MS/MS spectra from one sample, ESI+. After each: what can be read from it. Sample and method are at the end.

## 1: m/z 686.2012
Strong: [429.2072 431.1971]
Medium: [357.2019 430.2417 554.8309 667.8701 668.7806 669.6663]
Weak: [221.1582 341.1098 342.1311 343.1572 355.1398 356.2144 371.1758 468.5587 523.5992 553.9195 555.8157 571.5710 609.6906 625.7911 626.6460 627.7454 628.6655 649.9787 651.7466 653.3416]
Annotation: Reads as siloxane background ion. This scan alone may not settle the call. It comes off at 81.5 min.

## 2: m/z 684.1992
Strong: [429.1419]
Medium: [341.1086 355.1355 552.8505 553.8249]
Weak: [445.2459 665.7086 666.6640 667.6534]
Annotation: Reads as siloxane background ion. This scan alone may not settle the call. It comes off at 87.9 min.

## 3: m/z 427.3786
Strong: [185.0779 269.2472 [C17H33O2+] 315.3250 [C20H43O2+]]
Medium: [129.0413 203.1392 287.2653 297.1953 409.3547 410.4637]
Weak: [85.1178 111.0576 195.2055 255.1787 295.2737 324.4012 343.2935 353.3656 367.3505 368.2540 369.2869 381.4291 383.3453]
Annotation: Best ion formula, uncertain: C26H51O4+. It comes off at 85.8 min.

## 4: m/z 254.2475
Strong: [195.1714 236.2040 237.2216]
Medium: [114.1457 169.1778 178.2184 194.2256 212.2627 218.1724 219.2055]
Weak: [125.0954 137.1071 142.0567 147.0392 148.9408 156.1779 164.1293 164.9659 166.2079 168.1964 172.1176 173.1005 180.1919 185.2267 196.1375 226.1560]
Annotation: Best ion formula, uncertain: C16H32NO+. Much of the strong signal is not assigned to this ion. It comes off at 83.3 min.

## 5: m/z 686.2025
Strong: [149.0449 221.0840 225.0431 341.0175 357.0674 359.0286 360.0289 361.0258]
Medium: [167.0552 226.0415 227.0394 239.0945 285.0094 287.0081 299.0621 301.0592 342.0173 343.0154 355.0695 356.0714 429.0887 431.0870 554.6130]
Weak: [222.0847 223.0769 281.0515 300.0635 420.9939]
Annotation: Reads as siloxane background ion. It comes off at 84.7 min.

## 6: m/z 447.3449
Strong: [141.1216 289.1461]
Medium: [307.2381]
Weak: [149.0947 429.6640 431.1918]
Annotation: Best ion formula, uncertain: C28H47O4+. This scan alone may not settle the call. Much of the strong signal is not assigned to this ion. It comes off at 81.2 min.

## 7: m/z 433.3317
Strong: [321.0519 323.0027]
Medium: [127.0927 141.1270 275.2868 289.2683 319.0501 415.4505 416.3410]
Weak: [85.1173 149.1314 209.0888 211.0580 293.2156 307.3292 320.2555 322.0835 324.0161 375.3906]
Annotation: Best ion formula, uncertain: C27H45O4+. Much of the strong signal is not assigned to this ion. It comes off at 79.7 min.

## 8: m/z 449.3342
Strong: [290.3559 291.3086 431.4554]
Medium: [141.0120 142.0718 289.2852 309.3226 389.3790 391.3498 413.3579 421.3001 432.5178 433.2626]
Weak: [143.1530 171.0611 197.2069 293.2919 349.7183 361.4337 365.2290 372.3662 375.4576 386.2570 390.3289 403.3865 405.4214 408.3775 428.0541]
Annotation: Mass differences fit C2H4 to 421.3001, HCl to 413.3579. Small ions: 143.1530 C8H19N2+. It comes off at 83.4 min.

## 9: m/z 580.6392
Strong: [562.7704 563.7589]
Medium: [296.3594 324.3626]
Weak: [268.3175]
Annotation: Best ion formula, uncertain: C39H82NO+. It comes off at 75.9 min.

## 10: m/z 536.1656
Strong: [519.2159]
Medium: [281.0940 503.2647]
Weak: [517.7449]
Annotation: Reads as siloxane background ion. This scan alone may not settle the call. It comes off at 75.2 min.

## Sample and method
Organism or sample type: Homo sapiens
Mass spectrometer: LTQ Orbitrap Velos
Preparation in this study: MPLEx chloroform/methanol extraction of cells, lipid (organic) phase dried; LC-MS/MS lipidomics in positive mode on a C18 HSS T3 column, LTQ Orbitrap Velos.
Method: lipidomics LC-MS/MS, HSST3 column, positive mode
Treatment: icMERS-CoV infection
Time: 48 h
Material: primary lung fibroblasts
Project: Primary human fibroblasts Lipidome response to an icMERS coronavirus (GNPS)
